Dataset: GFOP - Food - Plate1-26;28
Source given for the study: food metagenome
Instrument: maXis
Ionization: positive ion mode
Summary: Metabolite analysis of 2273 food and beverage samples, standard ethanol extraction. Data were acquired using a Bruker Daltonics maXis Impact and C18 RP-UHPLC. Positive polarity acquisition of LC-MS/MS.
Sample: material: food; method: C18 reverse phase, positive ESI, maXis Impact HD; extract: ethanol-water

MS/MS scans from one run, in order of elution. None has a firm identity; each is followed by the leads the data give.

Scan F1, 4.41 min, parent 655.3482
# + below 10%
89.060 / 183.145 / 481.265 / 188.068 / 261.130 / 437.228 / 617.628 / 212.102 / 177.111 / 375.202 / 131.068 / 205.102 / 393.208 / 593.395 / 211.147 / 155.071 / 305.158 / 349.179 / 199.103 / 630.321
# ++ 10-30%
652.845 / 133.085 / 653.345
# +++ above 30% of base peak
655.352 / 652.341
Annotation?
Small ions: 155.071 C8H11O3+, 89.060 C4H9O2+. Formula: undetermined. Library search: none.

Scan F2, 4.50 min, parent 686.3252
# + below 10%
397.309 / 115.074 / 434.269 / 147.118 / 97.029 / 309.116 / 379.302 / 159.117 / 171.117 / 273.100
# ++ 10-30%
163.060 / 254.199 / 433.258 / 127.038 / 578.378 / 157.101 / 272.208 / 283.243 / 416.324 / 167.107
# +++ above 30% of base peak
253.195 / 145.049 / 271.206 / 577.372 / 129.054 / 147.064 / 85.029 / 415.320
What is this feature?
Small ions: 159.117 C12H15+, 157.101 C12H13+, 97.029 C5H5O2+, 85.029 C4H5O2+. Formula: undetermined. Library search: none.

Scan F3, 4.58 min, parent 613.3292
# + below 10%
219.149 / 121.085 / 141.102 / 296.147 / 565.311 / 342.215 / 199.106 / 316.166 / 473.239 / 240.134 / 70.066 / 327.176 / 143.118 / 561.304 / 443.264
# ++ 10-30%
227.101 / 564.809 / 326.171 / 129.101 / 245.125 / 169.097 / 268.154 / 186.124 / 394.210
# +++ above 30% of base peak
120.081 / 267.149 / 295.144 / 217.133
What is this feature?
Small ions: 143.118 C7H15N2O+, 141.102 C7H13N2O+, 120.081 C8H10N+, 70.066 C4H8N+. Formula: undetermined. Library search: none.

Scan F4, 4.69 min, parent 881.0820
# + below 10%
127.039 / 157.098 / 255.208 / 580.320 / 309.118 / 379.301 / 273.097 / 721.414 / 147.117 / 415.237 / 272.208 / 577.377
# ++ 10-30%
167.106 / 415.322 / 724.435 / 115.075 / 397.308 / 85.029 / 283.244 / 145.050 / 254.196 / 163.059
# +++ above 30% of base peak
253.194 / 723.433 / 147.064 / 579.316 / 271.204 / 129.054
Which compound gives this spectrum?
Small ions: 147.117 C11H15+, 85.029 C4H5O2+. Formula: undetermined. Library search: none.

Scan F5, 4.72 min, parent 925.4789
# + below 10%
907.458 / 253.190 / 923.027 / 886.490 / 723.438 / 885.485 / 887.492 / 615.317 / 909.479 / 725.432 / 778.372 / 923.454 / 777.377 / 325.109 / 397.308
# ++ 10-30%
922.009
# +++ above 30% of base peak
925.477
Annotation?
Best ion formula, uncertain: C45H74NaO18+. A better scan would help confirm this.

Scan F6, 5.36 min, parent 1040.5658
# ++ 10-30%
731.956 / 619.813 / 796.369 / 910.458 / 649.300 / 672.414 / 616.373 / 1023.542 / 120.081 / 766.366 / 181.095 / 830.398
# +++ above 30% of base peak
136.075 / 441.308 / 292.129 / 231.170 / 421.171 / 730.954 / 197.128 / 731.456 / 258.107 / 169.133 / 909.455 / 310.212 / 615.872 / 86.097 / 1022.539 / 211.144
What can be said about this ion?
Neutral losses: NH3 to 1023.542. Small ions: 120.081 C8H10N+, 86.097 C5H12N+. Formula: undetermined. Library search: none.

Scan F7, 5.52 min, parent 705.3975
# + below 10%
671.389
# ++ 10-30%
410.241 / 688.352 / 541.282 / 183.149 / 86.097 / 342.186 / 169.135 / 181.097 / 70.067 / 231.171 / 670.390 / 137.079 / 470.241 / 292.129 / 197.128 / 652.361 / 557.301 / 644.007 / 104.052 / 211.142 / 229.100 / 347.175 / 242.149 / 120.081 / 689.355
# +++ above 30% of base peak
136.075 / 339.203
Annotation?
Best ion formula, uncertain: C38H53N6O7+. Confidence 0.67.
Peak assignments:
  86.097 = C5H12N+
  120.081 = C8H10N+
  136.075 = C8H10NO+
  181.097 = C9H13N2O2+
  183.149 = C10H19N2O+
  197.128 = C10H17N2O2+
  211.142 = C9H17N5O+•
  229.100 = C18H13+
  231.171 = C11H23N2O3+
  242.149 = C11H20N3O3+
  292.129 = C14H18N3O4+
  339.203 = C16H27N4O4+
  342.186 = C24H24NO+
  347.175 = C22H23N2O2+

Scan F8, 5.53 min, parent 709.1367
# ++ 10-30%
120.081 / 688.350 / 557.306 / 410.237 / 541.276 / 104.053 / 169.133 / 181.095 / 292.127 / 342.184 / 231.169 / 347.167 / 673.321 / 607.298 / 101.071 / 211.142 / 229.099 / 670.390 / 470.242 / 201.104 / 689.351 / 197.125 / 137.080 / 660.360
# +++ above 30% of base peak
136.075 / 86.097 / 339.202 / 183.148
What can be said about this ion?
Small ions: 120.081 C8H10N+, 101.071 C4H9N2O+. Formula: undetermined. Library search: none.
